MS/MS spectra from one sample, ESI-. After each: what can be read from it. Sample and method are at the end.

add_spectrum(title=1, precursorMz=710.5234, peak_mz=[277.2172, 279.2332, 280.2372], height=[0.17, 1.00, 0.74], ann=["C18H29O2-", "C18H31O2-", ""])
Assignment: Probably HexCer 34:3;O3, C40H73NO9, as [M-H]-. Another ion of the same compound would help confirm this. (p = 0.78) The spectrum may be mixed. Retention 9.5 min. Energy setting: 30.

add_spectrum(title=2, precursorMz=711.4999, peak_mz=[279.2332, 281.2497, 711.4984], height=[1.00, 0.75, 0.14], ann=["C18H31O2-", "C18H33O2-", "C40H72O8P- (precursor)"])
Assignment: C40H72O8P-; most likely C40H73O8P as [M-H]-. No structure assigned. Class: Glycerophospholipids. (p = 0.99). Retention 9.6 min. Energy setting: 30.
Chance of each structure for C40H73O8P [M-H]-: CCCCCC=CCC=CCCCCCCCC(=O)OCC(COP(=O)(O)OC)OC(=O)CCCCCCCC=CCCCCCCCC (in silico) 10%; CCCCCC=CCC=CCCCCCCCCCC(=O)OC(COC(=O)CCCCCCCC=CCCCCCC)COP(=O)(O)OC 4%; CCCCCC=CCC=CCCCCCCCC(=O)OC(COC(=O)CCCCCCCC=CCCCCCCC)COP(=O)(O)OCC 3%; none of these 83%

add_spectrum(title=3, precursorMz=736.4896, peak_mz=[277.2178, 279.2327, 279.7325, 736.4915], height=[0.32, 1.00, 0.11, 0.54], ann=["C18H29O2-", "C18H31O2-", "", "C41H71NO8P- (precursor)"])
Assignment: C41H71NO8P-; most likely C41H72NO8P as [M-H]-. No structure assigned. Class: Glycerophospholipids. This scan alone may not settle the call. (p = 0.79). Retention 9.6 min. Energy setting: 30.

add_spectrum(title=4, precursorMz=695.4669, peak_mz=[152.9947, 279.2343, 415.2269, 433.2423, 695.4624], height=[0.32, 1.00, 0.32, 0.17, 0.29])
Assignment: Ion formula C39H68O8P-; adduct and structure open. This scan alone may not settle the call. Retention 9.7 min. Energy setting: 30.

add_spectrum(title=5, precursorMz=671.4684, peak_mz=[152.9965, 255.2335, 391.2335], height=[0.12, 1.00, 0.26], ann=["C3H6O5P-", "C16H31O2-", ""])
Assignment: C37H68O8P-; most likely C37H69O8P as [M-H]-. No structure assigned. Class: Glycerophospholipids. (p = 0.91). Retention 9.5 min. Energy setting: 30.

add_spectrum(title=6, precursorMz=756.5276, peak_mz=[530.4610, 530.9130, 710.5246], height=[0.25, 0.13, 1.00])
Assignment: Ion formula probably C41H74NO11-. This scan alone may not settle the call. Retention 9.7 min. Energy setting: 30.

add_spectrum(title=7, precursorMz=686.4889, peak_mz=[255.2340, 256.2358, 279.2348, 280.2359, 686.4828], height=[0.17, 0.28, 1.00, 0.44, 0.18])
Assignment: Ion formula C38H70O8P-; adduct and structure open. The selected precursor is its M+1 isotope peak. Retention 9.5 min. Energy setting: 30.

add_spectrum(title=8, precursorMz=756.5266, peak_mz=[530.4640, 710.5219], height=[0.43, 1.00], ann=["", "C40H72NO9-"])
Assignment: Ion formula probably C41H74NO11-. (p = 0.88). Retention 9.5 min. Energy setting: 30.

add_spectrum(title=9, precursorMz=736.4952, peak_mz=[277.2172, 279.2320, 736.4916], height=[1.00, 0.92, 0.70], ann=["C18H29O2-", "C18H31O2-", "C41H71NO8P- (precursor)"])
Assignment: C41H71NO8P-; most likely C41H72NO8P as [M-H]-. No structure assigned. Class: Glycerophospholipids. (p = 1.00). Retention 9.5 min. Energy setting: 30.

add_spectrum(title=10, precursorMz=311.2020, peak_mz=[149.0965, 183.0121], height=[1.00, 0.21], ann=["C10H13O-", ""])
Assignment: C21H27O2-; most likely C21H28O2 as [M-H]-. No structure assigned. Class: Benzene and substituted derivatives. (p = 0.78). Retention 9.6 min. Energy setting: 30.
Chance of each structure for C21H28O2 [M-H]-: 2-[(3,5-diethyl-2-hydroxyphenyl)methyl]-4,6-diethylphenol, CCc1cc(CC)c(O)c(Cc2cc(CC)cc(CC)c2O)c1 10%; Cc1cc(Cc2cc(C)c(C(C)C)cc2O)c(O)cc1C(C)C 7%; 2-tert-butyl-6-[(3-tert-butyl-2-hydroxyphenyl)methyl]phenol, CC(C)(C)c1cccc(Cc2cccc(C(C)(C)C)c2O)c1O 6%; 4-tert-butyl-2-[(5-tert-butyl-2-hydroxyphenyl)methyl]phenol, CC(C)(C)c1ccc(O)c(Cc2cc(C(C)(C)C)ccc2O)c1 6%; none of these 71%

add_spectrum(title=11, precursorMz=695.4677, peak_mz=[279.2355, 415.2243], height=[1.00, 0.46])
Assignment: Ion formula C39H68O8P-; adduct and structure open. This scan alone may not settle the call. Retention 9.5 min. Energy setting: 30.

add_spectrum(title=12, precursorMz=683.4672, peak_mz=[277.2177, 279.2329, 683.4673], height=[1.00, 0.85, 0.46], ann=["C18H29O2-", "C18H31O2-", "C38H68O8P- (precursor)"])
Assignment: Ion formula probably C38H68O8P-. Class: Glycerophospholipids. (p = 0.83). Retention 9.5 min. Energy setting: 30.

add_spectrum(title=13, precursorMz=685.4850, peak_mz=[255.2336, 279.2332], height=[0.30, 1.00], ann=["C16H31O2-", "C18H31O2-"])
Assignment: C38H70O8P-; most likely C38H71O8P as [M-H]-. No structure assigned. Class: Glycerophospholipids. (p = 0.98). Retention 9.6 min. Energy setting: 30.
Chance of each structure for C38H71O8P [M-H]-: CCCCCC=CCC=CCCCCCCCC(=O)OC(COC(=O)CCCCCCCCCCCCCCC)COP(=O)(O)OC 30%; CCCCCC=CCC=CCCCCCCCC(=O)OCC(COP(=O)(O)OC)OC(=O)CCCCCCCCCCCCCCC (in silico) 4%; none of these 66%

add_spectrum(title=14, precursorMz=709.4831, peak_mz=[277.2191, 279.2333, 281.2477], height=[0.07, 1.00, 0.05], ann=["", "C18H31O2-", "C18H33O2-"])
Assignment: C40H70O8P-; most likely C40H71O8P as [M-H]-. No structure assigned. Class: Glycerophospholipids. (p = 0.99). Retention 9.7 min. Energy setting: 30.
Chance of each structure for C40H71O8P [M-H]-: CCC=CCC=CCC=CCCCCCCCC(=O)OC(COC(=O)CCCCCCCC=CCCCCCCCC)COP(=O)(O)OC 25%; CCC=CCC=CCC=CCCCCCCCCCC(=O)OC(COC(=O)CCCCCCCC=CCCCCCC)COP(=O)(O)OC 7%; CCCCC=CCC=CCCCCCCCC(=O)OCC(COP(=O)(O)OCC)OC(=O)CCCCCCCC=CCC=CCCCCC 6%; CCCC=CCC=CCCCCCCCC(=O)OCC(COP(=O)(O)OCCC)OC(=O)CCCCCCCC=CCC=CCCCCC 4%; none of these 58%

add_spectrum(title=15, precursorMz=707.4675, peak_mz=[277.2180, 279.2330], height=[1.00, 0.43], ann=["C18H29O2-", "C18H31O2-"])
Assignment: Probably PA 35:2, C38H71O8P, as [M+Na-2H]-. Another ion of the same compound would help confirm this. (p = 0.81). Retention 9.6 min. Energy setting: 30.

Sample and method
Sample origin: Ipomoea batatas
MS platform: Shimadzu LCMS-9030
Preparation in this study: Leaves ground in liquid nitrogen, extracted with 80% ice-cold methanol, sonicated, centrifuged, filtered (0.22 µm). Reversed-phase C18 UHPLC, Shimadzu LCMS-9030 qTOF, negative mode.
Material: leaves
Method: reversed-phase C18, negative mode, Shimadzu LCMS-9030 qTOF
Extract: 80% methanol
Strain: Atacama
Sample: number: 4
Project: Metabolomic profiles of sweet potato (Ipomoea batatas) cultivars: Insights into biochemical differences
